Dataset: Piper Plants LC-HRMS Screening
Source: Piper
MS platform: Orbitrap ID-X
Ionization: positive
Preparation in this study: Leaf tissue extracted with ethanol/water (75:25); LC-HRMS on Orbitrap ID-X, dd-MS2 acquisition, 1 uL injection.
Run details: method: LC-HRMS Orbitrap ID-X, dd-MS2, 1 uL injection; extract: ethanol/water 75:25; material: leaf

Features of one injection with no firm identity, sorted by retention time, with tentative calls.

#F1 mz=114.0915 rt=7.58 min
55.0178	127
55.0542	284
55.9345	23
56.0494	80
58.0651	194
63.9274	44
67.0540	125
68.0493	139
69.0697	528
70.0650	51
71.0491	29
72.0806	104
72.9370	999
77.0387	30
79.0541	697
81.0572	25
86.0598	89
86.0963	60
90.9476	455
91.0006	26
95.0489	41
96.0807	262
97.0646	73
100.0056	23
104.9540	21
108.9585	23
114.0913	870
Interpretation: Ion C6H12NO+, likely [M+H]+ of C6H11NO; structure open. (p = 0.79).
Candidates, with the chance of each: Caprolactam, OC1=NCCCCC1 as [M+H]+, p=12% | Aminocaproic acid, NCCCCCC(=O)O as [M+H-H2O]+, p=4% | Leucine, CC(C)CC(N)C(=O)O as [M+H-H2O]+, p=4% | 3-iminohexan-2-one, CCCC(=N)C(C)=O as [M+H]+, p=3% | something else, p=77%
Annotated peaks: m/z 114.0913 C6H12NO+ (precursor) | m/z 97.0646 C6H9O+ | m/z 96.0807 C6H10N+ | m/z 86.0963 C5H12N+ | m/z 86.0598 C4H8NO+ | m/z 79.0541 C6H7+ | m/z 72.0806 C4H10N+ | m/z 70.0650 C4H8N+ | m/z 69.0697 C5H9+ | m/z 68.0493 C4H6N+ | m/z 67.0540 C5H7+ | m/z 58.0651 C3H8N+ | m/z 56.0494 C3H6N+ | m/z 55.0542 C4H7+ | m/z 55.0178 C3H3O+

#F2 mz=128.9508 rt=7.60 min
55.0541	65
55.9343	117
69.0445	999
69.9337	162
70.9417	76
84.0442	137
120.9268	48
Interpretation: Ion formula probably C2H3Cl2O2+. The call may need more than this one scan. Some main peaks are unassigned, so the spectrum may be mixed.

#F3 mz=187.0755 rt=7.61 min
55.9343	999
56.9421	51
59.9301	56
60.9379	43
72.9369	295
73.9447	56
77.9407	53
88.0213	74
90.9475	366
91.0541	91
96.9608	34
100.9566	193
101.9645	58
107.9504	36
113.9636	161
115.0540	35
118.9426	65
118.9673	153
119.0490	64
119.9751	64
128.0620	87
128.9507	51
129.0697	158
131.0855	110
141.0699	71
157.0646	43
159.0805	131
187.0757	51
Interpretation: Likely inorganic or metal-containing ion. (p = 0.80)

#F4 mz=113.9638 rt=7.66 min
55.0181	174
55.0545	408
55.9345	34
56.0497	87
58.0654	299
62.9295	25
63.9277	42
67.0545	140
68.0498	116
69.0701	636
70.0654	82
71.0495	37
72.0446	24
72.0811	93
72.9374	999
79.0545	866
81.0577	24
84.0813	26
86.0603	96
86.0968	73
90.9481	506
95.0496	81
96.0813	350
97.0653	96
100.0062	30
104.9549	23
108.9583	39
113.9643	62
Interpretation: Reads as iron adduct ion (FeC2H4NO+). A better scan would help confirm this. (p = 0.95)

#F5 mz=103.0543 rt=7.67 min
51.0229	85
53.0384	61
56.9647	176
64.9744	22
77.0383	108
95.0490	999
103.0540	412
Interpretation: Composition C8H7+; not identified further. Some main peaks are unassigned, so the spectrum may be mixed.

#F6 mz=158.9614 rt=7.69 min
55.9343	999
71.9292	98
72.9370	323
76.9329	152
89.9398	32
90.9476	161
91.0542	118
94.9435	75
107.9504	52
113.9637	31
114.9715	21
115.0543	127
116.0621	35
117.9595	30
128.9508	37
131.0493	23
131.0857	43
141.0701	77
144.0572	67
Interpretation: Likely inorganic or metal-containing ion. (p = 0.80)

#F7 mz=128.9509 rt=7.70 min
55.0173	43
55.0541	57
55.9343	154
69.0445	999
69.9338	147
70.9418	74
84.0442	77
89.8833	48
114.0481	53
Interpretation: Ion formula probably C2H3Cl2O2+. The call may need more than this one scan. Some main peaks are unassigned, so the spectrum may be mixed.

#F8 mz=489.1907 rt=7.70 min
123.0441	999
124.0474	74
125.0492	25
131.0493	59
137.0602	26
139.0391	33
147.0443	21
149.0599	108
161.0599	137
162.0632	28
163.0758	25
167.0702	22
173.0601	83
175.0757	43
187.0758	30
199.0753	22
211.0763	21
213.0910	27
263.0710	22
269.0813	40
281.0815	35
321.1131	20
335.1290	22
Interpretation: By mass alone: 123.0441 C7H7O2+. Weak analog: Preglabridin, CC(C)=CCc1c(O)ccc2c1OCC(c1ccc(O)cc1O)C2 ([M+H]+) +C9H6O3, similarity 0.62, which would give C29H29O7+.

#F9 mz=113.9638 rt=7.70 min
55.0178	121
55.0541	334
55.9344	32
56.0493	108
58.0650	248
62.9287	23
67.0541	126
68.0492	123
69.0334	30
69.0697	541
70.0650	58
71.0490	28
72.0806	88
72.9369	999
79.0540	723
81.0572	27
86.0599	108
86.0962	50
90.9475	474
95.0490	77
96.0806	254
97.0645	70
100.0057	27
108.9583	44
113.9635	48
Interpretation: Reads as iron adduct ion (FeC2H4NO+). A better scan would help confirm this. (p = 0.95)

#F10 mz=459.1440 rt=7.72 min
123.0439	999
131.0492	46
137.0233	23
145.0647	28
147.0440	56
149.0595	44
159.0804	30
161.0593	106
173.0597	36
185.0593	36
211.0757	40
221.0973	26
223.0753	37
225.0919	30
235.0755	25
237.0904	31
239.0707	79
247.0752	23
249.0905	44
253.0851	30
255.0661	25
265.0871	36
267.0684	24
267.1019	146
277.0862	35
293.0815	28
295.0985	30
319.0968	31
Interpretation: Ion formula probably C27H23O7+. (p = 0.63).
Annotated peaks: m/z 267.1019 C17H15O3+ | m/z 249.0905 C17H13O2+ | m/z 239.0707 C15H11O3+ | m/z 161.0593 C10H9O2+ | m/z 149.0595 C9H9O2+ | m/z 147.0440 C9H7O2+ | m/z 131.0492 C9H7O+ | m/z 123.0439 C7H7O2+

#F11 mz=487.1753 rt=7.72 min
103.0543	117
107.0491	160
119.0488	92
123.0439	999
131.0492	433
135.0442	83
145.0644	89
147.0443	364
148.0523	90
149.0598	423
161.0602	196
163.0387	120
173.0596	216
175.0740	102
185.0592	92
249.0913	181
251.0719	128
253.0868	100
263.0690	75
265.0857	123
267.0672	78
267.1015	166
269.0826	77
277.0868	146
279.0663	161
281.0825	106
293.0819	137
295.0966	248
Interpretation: By mass alone: 123.0439 C7H7O2+, 107.0491 C7H7O+, 103.0543 C8H7+.

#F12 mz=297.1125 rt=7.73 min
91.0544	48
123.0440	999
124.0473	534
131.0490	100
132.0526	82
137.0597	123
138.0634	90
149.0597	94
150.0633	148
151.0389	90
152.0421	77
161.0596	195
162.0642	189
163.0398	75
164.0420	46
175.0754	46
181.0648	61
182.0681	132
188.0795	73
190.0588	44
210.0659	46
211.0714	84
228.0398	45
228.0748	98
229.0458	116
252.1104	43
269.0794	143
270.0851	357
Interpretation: Composition C18H17O4+; not identified further. A better scan would help confirm this.

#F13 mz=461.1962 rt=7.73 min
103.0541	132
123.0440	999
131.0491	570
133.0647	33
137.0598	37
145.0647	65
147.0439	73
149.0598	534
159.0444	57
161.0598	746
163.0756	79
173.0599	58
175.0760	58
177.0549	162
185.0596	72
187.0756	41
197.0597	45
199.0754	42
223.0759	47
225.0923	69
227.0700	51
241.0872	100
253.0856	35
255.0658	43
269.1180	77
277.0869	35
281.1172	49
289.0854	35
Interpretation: Ion formula probably C28H29O6+. (p = 0.60).
Annotated peaks: m/z 281.1172 C18H17O3+ | m/z 255.0658 C15H11O4+ | m/z 227.0700 C14H11O3+ | m/z 223.0759 C15H11O2+ | m/z 199.0754 C13H11O2+ | m/z 197.0597 C13H9O2+ | m/z 187.0756 C12H11O2+ | m/z 185.0596 C12H9O2+ | m/z 177.0549 C10H9O3+ | m/z 175.0760 C11H11O2+ | m/z 173.0599 C11H9O2+ | m/z 163.0756 C10H11O2+ | m/z 161.0598 C10H9O2+ | m/z 159.0444 C10H7O2+ | m/z 149.0598 C9H9O2+ | m/z 147.0439 C9H7O2+ | m/z 145.0647 C10H9O+ | m/z 131.0491 C9H7O+ | m/z 123.0440 C7H7O2+ | m/z 103.0541 C8H7+

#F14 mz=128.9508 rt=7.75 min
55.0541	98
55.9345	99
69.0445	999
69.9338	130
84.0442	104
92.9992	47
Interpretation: Ion formula probably C2H3Cl2O2+. The call may need more than this one scan. Some main peaks are unassigned, so the spectrum may be mixed.

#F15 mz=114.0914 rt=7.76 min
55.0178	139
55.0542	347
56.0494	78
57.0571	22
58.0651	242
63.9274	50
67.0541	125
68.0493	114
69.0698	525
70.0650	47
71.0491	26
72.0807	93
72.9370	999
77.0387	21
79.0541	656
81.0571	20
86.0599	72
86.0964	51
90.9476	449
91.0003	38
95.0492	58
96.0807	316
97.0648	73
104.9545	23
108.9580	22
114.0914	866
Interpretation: Ion C6H12NO+, likely [M+H]+ of C6H11NO; structure open. (p = 0.79).
Candidates, with the chance of each: Caprolactam, OC1=NCCCCC1 as [M+H]+, p=12% | Aminocaproic acid, NCCCCCC(=O)O as [M+H-H2O]+, p=4% | Leucine, CC(C)CC(N)C(=O)O as [M+H-H2O]+, p=4% | 3-iminohexan-2-one, CCCC(=N)C(C)=O as [M+H]+, p=3% | something else, p=77%
Annotated peaks: m/z 114.0914 C6H12NO+ (precursor) | m/z 97.0648 C6H9O+ | m/z 96.0807 C6H10N+ | m/z 86.0964 C5H12N+ | m/z 86.0599 C4H8NO+ | m/z 79.0541 C6H7+ | m/z 72.0807 C4H10N+ | m/z 70.0650 C4H8N+ | m/z 69.0698 C5H9+ | m/z 68.0493 C4H6N+ | m/z 67.0541 C5H7+ | m/z 58.0651 C3H8N+ | m/z 56.0494 C3H6N+ | m/z 55.0542 C4H7+ | m/z 55.0178 C3H3O+

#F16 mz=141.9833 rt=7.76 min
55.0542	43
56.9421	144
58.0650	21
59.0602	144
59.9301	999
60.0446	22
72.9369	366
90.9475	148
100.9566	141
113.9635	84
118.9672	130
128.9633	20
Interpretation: Likely inorganic or metal-containing ion. (p = 0.80)

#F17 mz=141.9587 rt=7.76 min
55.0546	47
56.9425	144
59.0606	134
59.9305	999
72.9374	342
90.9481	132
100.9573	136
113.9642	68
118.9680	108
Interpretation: Likely inorganic or metal-containing ion. (p = 0.80)

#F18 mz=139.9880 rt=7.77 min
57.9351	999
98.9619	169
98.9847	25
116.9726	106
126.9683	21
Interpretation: Likely inorganic or metal-containing ion. (p = 0.80)

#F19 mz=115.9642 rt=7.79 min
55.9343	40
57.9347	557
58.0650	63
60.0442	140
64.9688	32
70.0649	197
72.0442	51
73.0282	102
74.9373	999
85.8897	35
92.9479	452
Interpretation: Reads as nickel adduct ion (NiC2H4NO+). (p = 0.86)
